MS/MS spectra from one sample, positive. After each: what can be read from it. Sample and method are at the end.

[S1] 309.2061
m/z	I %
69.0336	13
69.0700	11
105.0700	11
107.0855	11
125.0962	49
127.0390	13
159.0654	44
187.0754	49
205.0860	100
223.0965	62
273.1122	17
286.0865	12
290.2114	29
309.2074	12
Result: Tentative composition C18H29O4+. tR 3.8 min.
Assigned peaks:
  309.2074: C18H29O4+ precursor
  223.0965: C12H15O4+ loss of C6H14
  159.0654: C7H11O4+ loss of C11H18
  127.0390: C6H7O3+ loss of C12H22O
  125.0962: C8H13O+ loss of C10H16O3
  107.0855: C8H11+
  105.0700: C8H9+
  69.0700: C5H9+
  69.0336: C4H5O+

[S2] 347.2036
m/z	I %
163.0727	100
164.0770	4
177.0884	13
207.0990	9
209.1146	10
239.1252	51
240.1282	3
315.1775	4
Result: Tentatively COCNc1nc(N(COC)COC)nc(N(COC)COC)n1 (C13H26N6O5, [M+H]+). Likely class: Triazines. tR 3.8 min.
Assigned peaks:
  315.1775: C12H23N6O4+ loss of CH4O
  177.0884: C7H9N6+ loss of C6H18O5
  163.0727: C6H7N6+ loss of C7H20O5
Structure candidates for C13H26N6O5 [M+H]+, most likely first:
  COCNc1nc(N(COC)COC)nc(N(COC)COC)n1 0.69
  something else 0.31

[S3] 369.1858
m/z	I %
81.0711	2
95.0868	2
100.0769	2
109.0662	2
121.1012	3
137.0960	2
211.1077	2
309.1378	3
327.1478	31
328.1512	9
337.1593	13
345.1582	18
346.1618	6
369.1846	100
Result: The ion is C13H26N6NaO5+. Another ion of the same compound would help confirm this. tR 3.8 min.

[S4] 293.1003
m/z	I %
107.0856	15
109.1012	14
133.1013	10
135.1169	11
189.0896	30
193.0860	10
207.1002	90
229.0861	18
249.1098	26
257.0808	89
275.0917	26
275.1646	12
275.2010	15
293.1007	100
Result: Tentative composition C13H18NaO6+. tR 3.8 min.
Assigned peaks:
  293.1007: C13H18NaO6+ precursor
  249.1098: C12H18NaO4+ loss of CO2
  207.1002: C10H16NaO3+ loss of C3H2O3
  193.0860: C11H13O3+ loss of C2H5NaO3
  189.0896: C10H14NaO2+ loss of C3H4O4
  135.1169: C10H15+ loss of C3H3NaO6
  133.1013: C10H13+ loss of C3H5NaO6
  109.1012: C8H13+ loss of C5H5NaO6
  107.0856: C8H11+ loss of C5H7NaO6

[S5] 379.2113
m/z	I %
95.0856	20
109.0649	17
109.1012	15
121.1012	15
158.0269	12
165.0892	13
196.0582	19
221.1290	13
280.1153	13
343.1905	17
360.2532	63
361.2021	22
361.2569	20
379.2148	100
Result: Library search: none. No confident formula. Losses from the precursor: 2 H2O to 343.1905. Small ions: 109.1012 C8H13+, 109.0649 C7H9O+, 95.0856 C7H11+. tR 3.8 min.

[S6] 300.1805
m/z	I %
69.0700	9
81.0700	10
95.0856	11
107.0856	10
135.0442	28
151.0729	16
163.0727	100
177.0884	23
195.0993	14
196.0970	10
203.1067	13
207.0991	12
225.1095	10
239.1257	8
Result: The ion is C15H26NO5+. Some main peaks are unassigned, so the spectrum may be mixed. tR 3.8 min.

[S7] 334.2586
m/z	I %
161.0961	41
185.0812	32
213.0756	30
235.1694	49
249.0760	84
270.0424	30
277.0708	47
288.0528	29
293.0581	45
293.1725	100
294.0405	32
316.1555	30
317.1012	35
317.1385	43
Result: Tentative composition C17H36NO5+. Another ion of the same compound would help confirm this. Some main peaks are unassigned, so the spectrum may be mixed. tR 3.8 min.

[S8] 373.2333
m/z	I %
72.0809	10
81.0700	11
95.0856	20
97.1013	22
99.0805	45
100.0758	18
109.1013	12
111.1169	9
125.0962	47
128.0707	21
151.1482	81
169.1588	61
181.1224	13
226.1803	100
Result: Tentative composition C18H33N2O6+. Another ion of the same compound would help confirm this. tR 3.9 min.
Assigned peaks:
  226.1803: C13H24NO2+ loss of C5H9NO4
  181.1224: C11H17O2+ loss of C7H16N2O4
  169.1588: C11H21O+
  151.1482: C11H19+
  128.0707: C6H10NO2+
  125.0962: C8H13O+
  111.1169: C8H15+
  109.1013: C8H13+
  100.0758: C5H10NO+
  99.0805: C6H11O+
  97.1013: C7H13+
  95.0856: C7H11+
  81.0700: C6H9+
  72.0809: C4H10N+

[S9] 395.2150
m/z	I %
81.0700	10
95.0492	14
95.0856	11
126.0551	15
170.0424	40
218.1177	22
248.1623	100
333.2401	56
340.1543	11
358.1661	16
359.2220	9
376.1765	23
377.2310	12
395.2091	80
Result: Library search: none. No confident formula. Small ions: 126.0551 C6H8NO2+, 95.0856 C7H11+, 95.0492 C6H7O+, 81.0700 C6H9+. tR 3.9 min.

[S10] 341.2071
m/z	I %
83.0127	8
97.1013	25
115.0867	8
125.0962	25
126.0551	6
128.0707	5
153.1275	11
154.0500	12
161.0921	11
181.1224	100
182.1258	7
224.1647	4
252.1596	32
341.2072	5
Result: Tentative composition C17H29N2O5+. tR 3.9 min.
Assigned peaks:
  341.2072: C17H29N2O5+ precursor
  252.1596: C14H22NO3+ loss of C3H7NO2
  224.1647: C13H22NO2+ loss of C4H7NO3
  181.1224: C11H17O2+ loss of C6H12N2O3
  161.0921: C6H13N2O3+ loss of C11H16O2
  154.0500: C7H8NO3+ loss of C10H21NO2
  153.1275: C10H17O+ loss of C7H12N2O4
  128.0707: C6H10NO2+
  126.0551: C6H8NO2+
  125.0962: C8H13O+
  115.0867: C5H11N2O+
  97.1013: C7H13+
  83.0127: C4H3O2+

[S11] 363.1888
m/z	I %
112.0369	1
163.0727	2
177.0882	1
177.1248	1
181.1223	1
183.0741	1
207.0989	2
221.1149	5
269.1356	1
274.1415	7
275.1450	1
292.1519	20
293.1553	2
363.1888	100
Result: Tentative composition C17H28N2NaO5+. tR 3.9 min.
Assigned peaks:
  363.1888: C17H28N2NaO5+ precursor
  292.1519: C14H23NNaO4+ loss of C3H5NO
  274.1415: C14H21NNaO3+ loss of C3H7NO2
  269.1356: C12H22NaO5+ loss of C5H6N2
  221.1149: C11H18NaO3+ loss of C6H10N2O2
  207.0989: C10H16NaO3+ loss of C7H12N2O2
  183.0741: C6H12N2NaO3+ loss of C11H16O2
  181.1223: C11H17O2+ loss of C6H11N2NaO3
  177.0882: C9H14NaO2+ loss of C8H14N2O3
  163.0727: C8H12NaO2+
  112.0369: C3H7NNaO2+

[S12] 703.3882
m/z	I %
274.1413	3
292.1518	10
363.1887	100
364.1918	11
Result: C34H56N4NaO10+; most likely C17H28N2O5 as [2M+Na]+. No structure assigned. Another ion of the same compound would help confirm this. tR 3.9 min.
Assigned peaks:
  363.1887: C17H28N2NaO5+
  292.1518: C14H23NNaO4+

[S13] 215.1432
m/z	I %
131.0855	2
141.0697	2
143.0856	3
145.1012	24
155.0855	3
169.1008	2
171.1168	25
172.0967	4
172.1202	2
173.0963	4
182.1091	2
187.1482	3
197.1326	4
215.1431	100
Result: The ion is C15H19O+. This scan alone may not settle the call. tR 3.9 min.
Assigned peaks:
  215.1431: C15H19O+ precursor
  197.1326: C15H17+ loss of H2O
  187.1482: C14H19+ loss of CO
  173.0963: C12H13O+ loss of C3H6
  171.1168: C13H15+ loss of C2H4O
  169.1008: C13H13+ loss of C2H6O
  155.0855: C12H11+ loss of C3H8O
  145.1012: C11H13+ loss of C4H6O
  143.0856: C11H11+ loss of C4H8O
  141.0697: C11H9+ loss of C4H10O
  131.0855: C10H11+ loss of C5H8O

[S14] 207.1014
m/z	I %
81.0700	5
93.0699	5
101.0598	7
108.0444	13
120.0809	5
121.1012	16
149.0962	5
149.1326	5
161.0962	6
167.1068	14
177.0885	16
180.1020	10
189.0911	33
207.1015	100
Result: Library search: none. No confident formula. Losses from the precursor: H2O to 189.0911, CH2O2 to 161.0962. Small ions: 167.1068 C10H15O2+, 149.0962 C10H13O+, 101.0598 C5H9O2+, 93.0699 C7H9+, 81.0700 C6H9+. tR 3.9 min.

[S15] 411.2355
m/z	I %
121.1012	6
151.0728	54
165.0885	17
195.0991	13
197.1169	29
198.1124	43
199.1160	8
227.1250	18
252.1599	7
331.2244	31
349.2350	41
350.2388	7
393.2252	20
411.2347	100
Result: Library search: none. No confident formula. Losses from the precursor: H2O to 393.2252. tR 3.9 min.

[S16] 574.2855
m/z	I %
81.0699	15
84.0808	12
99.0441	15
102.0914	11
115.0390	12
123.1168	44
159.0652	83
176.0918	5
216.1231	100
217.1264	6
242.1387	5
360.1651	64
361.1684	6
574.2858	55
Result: Tentative composition C27H44NO12+. tR 3.9 min.
Assigned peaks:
  574.2858: C27H44NO12+ precursor
  360.1651: C16H26NO8+
  242.1387: C12H20NO4+
  216.1231: C10H18NO4+
  176.0918: C7H14NO4+
  159.0652: C7H11O4+
  123.1168: C9H15+
  115.0390: C5H7O3+
  102.0914: C5H12NO+
  99.0441: C5H7O2+
  84.0808: C5H10N+
  81.0699: C6H9+

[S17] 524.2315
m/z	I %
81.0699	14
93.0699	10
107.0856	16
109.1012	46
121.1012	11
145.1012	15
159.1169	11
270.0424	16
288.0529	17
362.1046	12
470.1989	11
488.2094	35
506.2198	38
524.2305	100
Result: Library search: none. No confident formula. Losses from the precursor: 2 H2O to 488.2094, 3 H2O to 470.1989. Small ions: 159.1169 C12H15+, 145.1012 C11H13+, 109.1012 C8H13+, 107.0856 C8H11+, 93.0699 C7H9+, 81.0699 C6H9+. tR 4.0 min.

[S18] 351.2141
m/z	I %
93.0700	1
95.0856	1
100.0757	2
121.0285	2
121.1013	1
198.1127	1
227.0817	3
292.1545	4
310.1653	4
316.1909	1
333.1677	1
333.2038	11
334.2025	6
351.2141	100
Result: Tentative composition C18H32NaO5+. This scan alone may not settle the call. tR 4.0 min.

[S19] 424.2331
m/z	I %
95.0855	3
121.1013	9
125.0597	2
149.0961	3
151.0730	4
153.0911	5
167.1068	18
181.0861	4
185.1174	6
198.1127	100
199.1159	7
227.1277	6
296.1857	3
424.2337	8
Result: Tentative composition C22H34NO7+. Another ion of the same compound would help confirm this. tR 4.0 min.
Assigned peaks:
  424.2337: C22H34NO7+ precursor
  227.1277: C12H19O4+ loss of C10H15NO3
  198.1127: C10H16NO3+
  185.1174: C10H17O3+
  167.1068: C10H15O2+
  153.0911: C9H13O2+

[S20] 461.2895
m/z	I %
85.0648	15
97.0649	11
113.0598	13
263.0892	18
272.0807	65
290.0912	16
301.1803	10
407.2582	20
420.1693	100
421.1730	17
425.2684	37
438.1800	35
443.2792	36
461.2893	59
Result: The ion is C27H41O6+. tR 4.0 min.

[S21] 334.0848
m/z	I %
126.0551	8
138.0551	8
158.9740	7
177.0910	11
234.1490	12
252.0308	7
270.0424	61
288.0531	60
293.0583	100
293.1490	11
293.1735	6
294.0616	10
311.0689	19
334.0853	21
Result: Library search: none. No confident formula. Small ions: 138.0551 C7H8NO2+, 126.0551 C6H8NO2+. tR 4.0 min.

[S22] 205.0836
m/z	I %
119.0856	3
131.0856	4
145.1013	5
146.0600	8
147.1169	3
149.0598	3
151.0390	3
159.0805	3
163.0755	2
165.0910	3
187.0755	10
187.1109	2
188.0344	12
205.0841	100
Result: Tentative composition C10H14NaO3+. This spectrum alone may not be enough to confirm it. tR 4.0 min.

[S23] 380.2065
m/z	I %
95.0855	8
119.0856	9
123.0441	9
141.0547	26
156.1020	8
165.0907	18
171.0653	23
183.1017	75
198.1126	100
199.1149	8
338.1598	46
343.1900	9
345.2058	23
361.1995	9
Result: Tentative composition C20H30NO6+. tR 4.0 min.
Assigned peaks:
  338.1598: C17H24NO6+ loss of C3H6
  198.1126: C10H16NO3+ loss of C10H14O3
  183.1017: C10H15O3+ loss of C10H15NO3
  171.0653: C8H11O4+
  165.0907: C10H13O2+
  156.1020: C8H14NO2+
  141.0547: C7H9O3+
  123.0441: C7H7O2+
  119.0856: C9H11+
  95.0855: C7H11+

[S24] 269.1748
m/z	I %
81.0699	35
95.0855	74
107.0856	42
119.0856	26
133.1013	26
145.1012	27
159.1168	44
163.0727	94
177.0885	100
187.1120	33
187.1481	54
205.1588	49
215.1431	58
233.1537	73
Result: C15H25O4+; most likely C15H24O4 as [M+H]+. No structure assigned. tR 4.0 min.
Assigned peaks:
  233.1537: C15H21O2+ loss of 2 H2O
  215.1431: C15H19O+ loss of 3 H2O
  205.1588: C14H21O+ loss of CH2O2 + H2O
  187.1481: C14H19+ loss of CH6O4
  187.1120: C13H15O+ loss of C2H10O3
  159.1168: C12H15+ loss of C3H10O4
  145.1012: C11H13+ loss of C4H12O4
  133.1013: C10H13+ loss of C5H12O4
  119.0856: C9H11+ loss of C6H14O4
  107.0856: C8H11+ loss of C7H14O4
  95.0855: C7H11+ loss of C8H14O4
  81.0699: C6H9+ loss of C9H16O4

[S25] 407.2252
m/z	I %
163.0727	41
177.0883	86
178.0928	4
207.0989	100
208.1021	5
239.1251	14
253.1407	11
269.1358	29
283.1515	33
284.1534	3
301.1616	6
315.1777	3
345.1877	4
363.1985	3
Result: C15H31N6O7+; most likely C15H30N6O7 as [M+H]+. No structure assigned. tR 4.0 min.
Assigned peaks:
  301.1616: C11H21N6O4+ loss of C4H10O3
  207.0989: C8H11N6O+
  177.0883: C7H9N6+
  163.0727: C6H7N6+
Structure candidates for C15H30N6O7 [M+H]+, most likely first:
  COCOCN(COC)c1nc(N(CO)COC)nc(N(COC)COC)n1 0.49
  something else 0.51

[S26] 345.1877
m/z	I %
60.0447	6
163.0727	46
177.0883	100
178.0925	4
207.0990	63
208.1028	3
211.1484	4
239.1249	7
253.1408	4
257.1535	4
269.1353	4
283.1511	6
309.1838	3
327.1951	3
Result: Tentative composition C13H25N6O5+. Another ion of the same compound would help confirm this. tR 4.0 min.
Assigned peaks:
  283.1511: C11H19N6O3+ loss of C2H6O2
  269.1353: C10H17N6O3+ loss of C3H8O2
  253.1408: C10H17N6O2+ loss of C3H8O3
  239.1249: C9H15N6O2+ loss of C4H10O3
  177.0883: C7H9N6+ loss of C6H16O5
  163.0727: C6H7N6+ loss of C7H18O5
  60.0447: C2H6NO+

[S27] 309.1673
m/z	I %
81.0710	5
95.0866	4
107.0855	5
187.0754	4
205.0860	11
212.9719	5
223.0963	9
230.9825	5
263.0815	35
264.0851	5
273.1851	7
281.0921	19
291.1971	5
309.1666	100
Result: Tentative composition C15H26NaO5+. This scan alone may not settle the call. tR 4.0 min.

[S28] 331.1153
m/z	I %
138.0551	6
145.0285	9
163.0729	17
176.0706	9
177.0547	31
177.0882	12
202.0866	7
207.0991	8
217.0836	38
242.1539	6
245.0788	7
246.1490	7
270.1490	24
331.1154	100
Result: Tentative composition C16H20NaO6+. tR 4.0 min.
Assigned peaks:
  331.1154: C16H20NaO6+ precursor
  245.0788: C12H14NaO4+ loss of C4H6O2
  217.0836: C11H14NaO3+ loss of C5H6O3
  207.0991: C10H16NaO3+ loss of C6H4O3
  177.0882: C9H14NaO2+ loss of C7H6O4
  177.0547: C10H9O3+ loss of C6H11NaO3
  163.0729: C8H12NaO2+ loss of C8H8O4
  145.0285: C9H5O2+ loss of C7H15NaO4

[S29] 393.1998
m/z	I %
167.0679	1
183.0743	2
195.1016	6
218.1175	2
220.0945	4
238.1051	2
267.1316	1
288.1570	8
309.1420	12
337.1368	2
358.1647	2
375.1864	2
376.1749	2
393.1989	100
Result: C18H30N2NaO6+; most likely C18H30N2O6 as [M+Na]+. No structure assigned. This scan alone may not settle the call. tR 4.0 min.
Assigned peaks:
  393.1989: C18H30N2NaO6+ precursor
  337.1368: C14H22N2NaO6+ loss of C4H8
  309.1420: C13H22N2NaO5+ loss of C5H8O
  288.1570: C15H23NNaO3+ loss of C3H7NO3
  267.1316: C11H20N2NaO4+ loss of C7H10O2
  238.1051: C10H17NNaO4+ loss of C8H13NO2
  220.0945: C10H15NNaO3+ loss of C8H15NO3
  218.1175: C13H16NO2+ loss of C5H14NNaO4
  195.1016: C11H15O3+ loss of C7H15N2NaO3
  183.0743: C6H12N2NaO3+
  167.0679: C7H12NaO3+
Structure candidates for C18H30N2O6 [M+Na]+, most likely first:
  CC(C)OCCOCc1ccc(OCC(O)CN(N=O)C(C)C)cc1O (in silico) 0.06
  CC(C)OCCOCc1ccc(OCC(O)CN(N=O)C(C)C)c(O)c1 (in silico) 0.03
  CC(CO)OCCOCc1ccc(OCC(O)CN(N=O)C(C)C)cc1 (in silico) 0.03
  something else 0.88

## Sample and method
Source: Alternaria
Acquired on: Q Exactive
Study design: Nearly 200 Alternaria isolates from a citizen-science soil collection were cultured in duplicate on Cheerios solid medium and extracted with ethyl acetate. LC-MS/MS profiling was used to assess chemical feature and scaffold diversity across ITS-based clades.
This injection: method: C18 reverse phase, positive ESI, Q Exactive; material: fungal culture extract; extract: ethyl acetate; time: 3 weeks
Study: Chemical and Genetic Fungal Diversity
